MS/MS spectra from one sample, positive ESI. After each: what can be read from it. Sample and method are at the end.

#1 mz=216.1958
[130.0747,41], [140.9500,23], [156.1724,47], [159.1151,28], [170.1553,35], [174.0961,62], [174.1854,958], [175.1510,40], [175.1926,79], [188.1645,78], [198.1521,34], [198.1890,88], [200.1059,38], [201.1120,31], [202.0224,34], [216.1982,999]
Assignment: Neutral losses: C2H2O to 174.1854. Formula candidates: C12H26NO2+, score 0.70. If C12H26NO2+: assigned ions: 188.1645 C10H22NO2+, 174.1854 C10H24NO+. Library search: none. Elutes at 4.5 min.

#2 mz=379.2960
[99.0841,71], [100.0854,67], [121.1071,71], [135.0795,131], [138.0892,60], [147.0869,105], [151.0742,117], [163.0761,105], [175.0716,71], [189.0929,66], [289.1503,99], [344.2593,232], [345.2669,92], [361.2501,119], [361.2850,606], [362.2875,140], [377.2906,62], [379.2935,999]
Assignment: Tentative composition C22H39N2O3+. Estimated probability 0.57. Elutes at 4.5 min.
Peaks:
- m/z 135.0795 C9H11O+
- m/z 151.0742 C9H11O2+
- m/z 344.2593 C22H34NO2+ loss of H2O + NH3
- m/z 345.2669 C22H35NO2+•
- m/z 361.2850 C22H37N2O2+ loss of H2O

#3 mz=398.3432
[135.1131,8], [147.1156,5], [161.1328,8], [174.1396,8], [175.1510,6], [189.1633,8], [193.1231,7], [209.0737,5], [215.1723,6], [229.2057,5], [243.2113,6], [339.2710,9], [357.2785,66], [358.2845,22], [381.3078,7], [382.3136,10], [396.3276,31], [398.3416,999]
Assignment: Tentative composition C27H44NO+. This scan alone may not settle the call. Elutes at 4.5 min.

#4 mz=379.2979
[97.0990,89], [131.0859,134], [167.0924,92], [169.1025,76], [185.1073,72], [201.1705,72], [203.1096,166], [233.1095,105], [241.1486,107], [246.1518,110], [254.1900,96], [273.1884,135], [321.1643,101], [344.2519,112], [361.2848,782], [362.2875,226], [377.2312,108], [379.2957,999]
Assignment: Tentative composition C22H39N2O3+. This scan alone may not settle the call. Elutes at 4.5 min.

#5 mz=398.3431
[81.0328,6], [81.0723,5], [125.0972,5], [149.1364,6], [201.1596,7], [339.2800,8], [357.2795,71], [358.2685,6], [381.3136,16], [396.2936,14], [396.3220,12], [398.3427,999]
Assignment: Tentative composition C27H44NO+. This scan alone may not settle the call. Elutes at 4.5 min.

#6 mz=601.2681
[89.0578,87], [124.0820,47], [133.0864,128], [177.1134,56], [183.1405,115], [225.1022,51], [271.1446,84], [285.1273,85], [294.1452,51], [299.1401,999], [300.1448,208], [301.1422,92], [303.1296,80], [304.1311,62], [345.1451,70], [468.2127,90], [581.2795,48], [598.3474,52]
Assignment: Likely formula C33H36N4O7 ([M+H]+, ion C33H37N4O7+). Likely class: Tetrapyrroles and derivatives. This scan alone may not settle the call. Estimated probability 0.79. Elutes at 4.5 min.
Peaks:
- m/z 225.1022 C14H13N2O+
- m/z 271.1446 C16H19N2O2+
- m/z 285.1273 C21H17O+
- m/z 294.1452 C14H20N3O4+
- m/z 299.1401 C17H19N2O3+
- m/z 303.1296 C11H19N4O6+
- m/z 345.1451 C18H21N2O5+
- m/z 468.2127 C25H30N3O6+

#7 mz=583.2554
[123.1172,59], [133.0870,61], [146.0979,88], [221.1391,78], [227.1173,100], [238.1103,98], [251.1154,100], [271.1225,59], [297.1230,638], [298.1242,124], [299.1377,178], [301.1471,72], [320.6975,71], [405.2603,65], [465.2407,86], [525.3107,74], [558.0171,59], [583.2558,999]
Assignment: Likely formula C33H34N4O6 ([M+H]+, ion C33H35N4O6+). Estimated probability 0.80. Elutes at 4.5 min.
Peaks:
- m/z 123.1172 C9H15+
- m/z 227.1173 C14H15N2O+
- m/z 238.1103 C15H14N2O+•
- m/z 251.1154 C13H17NO4+•
- m/z 271.1225 C19H15N2+
- m/z 297.1230 C17H17N2O3+
- m/z 299.1377 C17H19N2O3+
- m/z 301.1471 C21H19NO+•
- m/z 583.2558 C33H35N4O6+ precursor

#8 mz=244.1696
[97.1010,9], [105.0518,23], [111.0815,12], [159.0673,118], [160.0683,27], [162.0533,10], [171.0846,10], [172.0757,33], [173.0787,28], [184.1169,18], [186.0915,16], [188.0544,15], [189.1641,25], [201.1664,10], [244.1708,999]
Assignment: Likely formula C16H21NO ([M+H]+, ion C16H22NO+). Likely class: Quinolines and derivatives. This scan alone may not settle the call. Estimated probability 0.87. Elutes at 4.5 min.
Possible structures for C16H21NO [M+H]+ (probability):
- HHQ, CCCCCCCc1cc(=O)c2ccccc2[nH]1: 0.25
- 2-(5-methylhexyl)-1H-quinolin-4-one, CC(C)CCCCc1cc(=O)c2ccccc2[nH]1: 0.18
- other: 0.57
Peaks:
- m/z 97.1010 C7H13+
- m/z 159.0673 C10H9NO+•
- m/z 172.0757 C11H10NO+ loss of C5H12
- m/z 186.0915 C12H12NO+ loss of C4H10
- m/z 189.1641 C14H21+ loss of C2HNO
- m/z 244.1708 C16H22NO+ precursor

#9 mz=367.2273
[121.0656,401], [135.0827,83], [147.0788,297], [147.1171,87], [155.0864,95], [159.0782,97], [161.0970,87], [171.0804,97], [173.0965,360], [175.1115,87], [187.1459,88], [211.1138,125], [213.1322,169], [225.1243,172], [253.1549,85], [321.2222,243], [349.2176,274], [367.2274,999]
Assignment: Composition C24H31O3+; not identified further. This scan alone may not settle the call. Elutes at 4.6 min.

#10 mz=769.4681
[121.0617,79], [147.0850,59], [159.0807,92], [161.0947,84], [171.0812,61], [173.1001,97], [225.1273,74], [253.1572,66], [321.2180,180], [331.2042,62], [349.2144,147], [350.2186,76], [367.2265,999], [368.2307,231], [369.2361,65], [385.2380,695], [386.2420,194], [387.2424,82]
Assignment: Tentative composition C48H65O8+. Estimated probability 0.82. Elutes at 4.6 min.
Peaks:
- m/z 159.0807 C11H11O+
- m/z 161.0947 C11H13O+
- m/z 171.0812 C12H11O+
- m/z 225.1273 C16H17O+
- m/z 253.1572 C18H21O+
- m/z 331.2042 C24H27O+
- m/z 349.2144 C24H29O2+
- m/z 367.2265 C24H31O3+
- m/z 385.2380 C24H33O4+

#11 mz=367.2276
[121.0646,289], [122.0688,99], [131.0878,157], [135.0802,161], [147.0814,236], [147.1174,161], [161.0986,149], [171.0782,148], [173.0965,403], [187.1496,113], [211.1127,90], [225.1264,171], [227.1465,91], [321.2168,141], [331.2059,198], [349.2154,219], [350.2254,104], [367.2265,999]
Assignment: Composition C24H31O3+; not identified further. Elutes at 4.6 min.

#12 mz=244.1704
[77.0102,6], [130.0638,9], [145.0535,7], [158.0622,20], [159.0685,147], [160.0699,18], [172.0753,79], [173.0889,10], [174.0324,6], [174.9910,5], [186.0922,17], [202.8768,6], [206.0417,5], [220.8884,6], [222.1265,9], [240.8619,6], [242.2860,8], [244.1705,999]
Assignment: Likely formula C16H21NO ([M+H]+, ion C16H22NO+). This scan alone may not settle the call. Estimated probability 0.87. Elutes at 4.6 min.
Possible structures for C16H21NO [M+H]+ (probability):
- HHQ, CCCCCCCc1cc(=O)c2ccccc2[nH]1: 0.25
- 2-(5-methylhexyl)-1H-quinolin-4-one, CC(C)CCCCc1cc(=O)c2ccccc2[nH]1: 0.18
- other: 0.57
Peaks:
- m/z 130.0638 C9H8N+
- m/z 159.0685 C10H9NO+•
- m/z 172.0753 C11H10NO+ loss of C5H12
- m/z 244.1705 C16H22NO+ precursor

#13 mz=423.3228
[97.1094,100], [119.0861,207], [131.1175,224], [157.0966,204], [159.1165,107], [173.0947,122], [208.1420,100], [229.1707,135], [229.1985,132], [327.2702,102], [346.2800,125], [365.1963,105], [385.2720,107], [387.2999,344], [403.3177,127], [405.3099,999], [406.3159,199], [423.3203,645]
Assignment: Tentative composition C24H43N2O4+. Estimated probability 0.59. Elutes at 4.6 min.
Peaks:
- m/z 119.0861 C9H11+
- m/z 131.1175 C6H15N2O+
- m/z 157.0966 C7H13N2O2+
- m/z 159.1165 C12H15+
- m/z 173.0947 C12H13O+
- m/z 229.1707 C15H21N2+
- m/z 387.2999 C24H39N2O2+ loss of 2 H2O
- m/z 405.3099 C24H41N2O3+ loss of H2O
- m/z 423.3203 C24H43N2O4+ precursor

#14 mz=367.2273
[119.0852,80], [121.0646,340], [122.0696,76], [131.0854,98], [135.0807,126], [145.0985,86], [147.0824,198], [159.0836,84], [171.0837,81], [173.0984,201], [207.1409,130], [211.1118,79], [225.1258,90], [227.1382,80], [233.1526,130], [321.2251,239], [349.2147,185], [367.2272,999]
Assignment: Composition C24H31O3+; not identified further. This scan alone may not settle the call. Elutes at 4.6 min.

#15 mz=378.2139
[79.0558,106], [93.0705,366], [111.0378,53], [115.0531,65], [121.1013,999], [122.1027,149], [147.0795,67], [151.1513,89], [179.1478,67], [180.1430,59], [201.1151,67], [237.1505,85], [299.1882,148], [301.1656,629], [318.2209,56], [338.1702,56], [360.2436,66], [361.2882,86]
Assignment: Likely formula C17H28O8 ([M+NH4]+, ion C17H32NO8+). This scan alone may not settle the call. Estimated probability 0.90. Elutes at 4.6 min.
Possible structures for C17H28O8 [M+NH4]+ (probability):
- [5-acetyloxy-3,3-bis(2-acetyloxyethyl)pentyl] acetate, CC(=O)OCCC(CCOC(C)=O)(CCOC(C)=O)CCOC(C)=O: 0.13
- 4,6,8-triacetyloxynonan-2-yl acetate, CC(=O)OC(C)CC(CC(CC(C)OC(C)=O)OC(C)=O)OC(C)=O: 0.10
- [(2R,3R,4R,5S)-3,4,5-triacetyloxynonan-2-yl] acetate, CCCCC(OC(C)=O)C(OC(C)=O)C(OC(C)=O)C(C)OC(C)=O: 0.05
- other: 0.72
Peaks:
- m/z 93.0705 C7H9+
- m/z 115.0531 C9H7+
- m/z 121.1013 C9H13+
- m/z 147.0795 C10H11O+
- m/z 301.1656 C15H25O6+ loss of C2H7NO2

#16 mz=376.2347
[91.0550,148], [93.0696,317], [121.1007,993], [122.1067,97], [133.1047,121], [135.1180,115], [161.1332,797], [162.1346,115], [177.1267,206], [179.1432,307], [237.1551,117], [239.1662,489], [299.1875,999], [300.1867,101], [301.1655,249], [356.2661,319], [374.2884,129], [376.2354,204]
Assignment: Composition C18H34NO7+; not identified further. This scan alone may not settle the call. Estimated probability 0.94. Elutes at 4.6 min.
Peaks:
- m/z 91.0550 C7H7+
- m/z 93.0696 C7H9+
- m/z 121.1007 C9H13+
- m/z 177.1267 C12H17O+
- m/z 179.1432 C12H19O+
- m/z 239.1662 C17H21N+•
- m/z 301.1655 C15H25O6+ loss of C3H9NO
- m/z 376.2354 C18H34NO7+ precursor

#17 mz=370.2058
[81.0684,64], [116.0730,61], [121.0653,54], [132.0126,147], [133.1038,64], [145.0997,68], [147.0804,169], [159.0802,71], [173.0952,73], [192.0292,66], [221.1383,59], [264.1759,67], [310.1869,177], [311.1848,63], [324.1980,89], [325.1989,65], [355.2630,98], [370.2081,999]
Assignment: Small ions: 121.0653 C8H9O+. Formula: undetermined. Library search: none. Elutes at 4.7 min.

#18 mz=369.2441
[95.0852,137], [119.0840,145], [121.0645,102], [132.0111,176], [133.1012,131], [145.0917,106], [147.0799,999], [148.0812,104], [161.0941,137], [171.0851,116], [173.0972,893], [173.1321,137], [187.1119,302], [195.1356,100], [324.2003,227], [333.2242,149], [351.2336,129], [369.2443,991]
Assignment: Composition C24H33O3+; not identified further. This scan alone may not settle the call. Elutes at 4.7 min.

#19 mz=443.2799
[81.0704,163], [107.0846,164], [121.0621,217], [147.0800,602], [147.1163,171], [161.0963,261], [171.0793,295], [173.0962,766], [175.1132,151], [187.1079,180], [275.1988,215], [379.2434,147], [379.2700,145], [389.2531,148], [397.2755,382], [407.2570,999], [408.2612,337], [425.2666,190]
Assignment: Likely formula C27H38O5 ([M+H]+, ion C27H39O5+). Estimated probability 0.72. Elutes at 4.7 min.
Possible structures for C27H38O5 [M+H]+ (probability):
- CC(CCCC(C)C1CCC2C3CCC4=CC(=O)C=CC4(C)C3CCC12C(=O)O)C(=O)O (in silico): 0.13
- other: 0.87
Peaks:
- m/z 81.0704 C6H9+
- m/z 107.0846 C8H11+
- m/z 147.0800 C10H11O+
- m/z 147.1163 C11H15+
- m/z 161.0963 C11H13O+
- m/z 171.0793 C12H11O+
- m/z 173.0962 C12H13O+
- m/z 275.1988 C18H27O2+
- m/z 397.2755 C26H37O3+ loss of CH2O2
- m/z 407.2570 C27H35O3+ loss of 2 H2O
- m/z 425.2666 C27H37O4+ loss of H2O

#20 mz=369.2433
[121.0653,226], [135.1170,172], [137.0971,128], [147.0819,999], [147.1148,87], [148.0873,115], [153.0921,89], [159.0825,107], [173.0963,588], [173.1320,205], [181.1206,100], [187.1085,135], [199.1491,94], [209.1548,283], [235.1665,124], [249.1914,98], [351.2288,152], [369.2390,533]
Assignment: Composition C24H33O3+; not identified further. This scan alone may not settle the call. Elutes at 4.7 min.

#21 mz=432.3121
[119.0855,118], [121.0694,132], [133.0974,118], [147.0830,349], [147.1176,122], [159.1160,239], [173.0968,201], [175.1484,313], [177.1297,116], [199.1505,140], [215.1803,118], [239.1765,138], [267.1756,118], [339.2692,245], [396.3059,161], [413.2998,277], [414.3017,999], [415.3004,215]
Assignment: Tentative composition C26H42NO4+. Elutes at 4.7 min.

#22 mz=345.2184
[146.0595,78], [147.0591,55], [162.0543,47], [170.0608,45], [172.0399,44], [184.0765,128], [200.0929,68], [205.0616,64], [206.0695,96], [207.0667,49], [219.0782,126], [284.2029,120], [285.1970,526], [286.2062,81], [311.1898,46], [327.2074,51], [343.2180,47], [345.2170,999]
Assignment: Likely formula C20H28N2O3 ([M+H]+, ion C20H29N2O3+). This scan alone may not settle the call. Estimated probability 0.77. Elutes at 4.8 min.
Peaks:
- m/z 146.0595 C9H8NO+
- m/z 162.0543 C9H8NO2+
- m/z 172.0399 C10H6NO2+
- m/z 184.0765 C12H10NO+
- m/z 200.0929 C12H12N2O+•
- m/z 205.0616 C10H9N2O3+
- m/z 285.1970 C18H25N2O+ loss of C2H4O2
- m/z 327.2074 C20H27N2O2+ loss of H2O
- m/z 345.2170 C20H29N2O3+ precursor

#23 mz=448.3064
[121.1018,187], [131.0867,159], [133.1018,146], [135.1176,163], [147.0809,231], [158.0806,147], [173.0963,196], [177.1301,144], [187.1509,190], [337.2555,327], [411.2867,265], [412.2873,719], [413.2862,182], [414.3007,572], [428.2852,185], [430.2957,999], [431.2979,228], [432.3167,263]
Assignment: Composition C26H42NO5+; not identified further. This scan alone may not settle the call. Elutes at 4.8 min.

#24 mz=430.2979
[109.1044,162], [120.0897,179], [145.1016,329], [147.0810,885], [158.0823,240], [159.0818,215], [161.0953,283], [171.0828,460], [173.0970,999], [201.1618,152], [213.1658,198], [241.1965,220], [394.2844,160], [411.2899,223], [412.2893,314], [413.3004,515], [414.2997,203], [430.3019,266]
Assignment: Tentative composition C26H40NO4+. This scan alone may not settle the call. Elutes at 4.8 min.

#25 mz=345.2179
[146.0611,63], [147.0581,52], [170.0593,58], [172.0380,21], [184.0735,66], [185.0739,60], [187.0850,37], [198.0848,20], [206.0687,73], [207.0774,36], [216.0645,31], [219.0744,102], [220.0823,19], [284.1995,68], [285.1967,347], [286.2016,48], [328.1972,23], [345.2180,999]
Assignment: Likely formula C20H28N2O3 ([M+H]+, ion C20H29N2O3+). Estimated probability 0.83. Elutes at 4.8 min.
Peaks:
- m/z 170.0593 C11H8NO+
- m/z 172.0380 C10H6NO2+
- m/z 187.0850 C11H11N2O+
- m/z 206.0687 C10H10N2O3+•
- m/z 216.0645 C12H10NO3+
- m/z 284.1995 C19H26NO+ loss of CH3NO2
- m/z 285.1967 C18H25N2O+ loss of C2H4O2
- m/z 345.2180 C20H29N2O3+ precursor

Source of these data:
Source: Homo sapiens
MS platform: maXis
Preparation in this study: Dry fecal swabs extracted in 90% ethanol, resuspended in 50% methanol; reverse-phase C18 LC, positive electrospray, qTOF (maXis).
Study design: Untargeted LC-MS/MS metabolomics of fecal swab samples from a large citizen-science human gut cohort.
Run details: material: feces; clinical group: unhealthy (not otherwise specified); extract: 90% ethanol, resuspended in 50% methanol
Dataset: AmericanGut3K dataset
Repository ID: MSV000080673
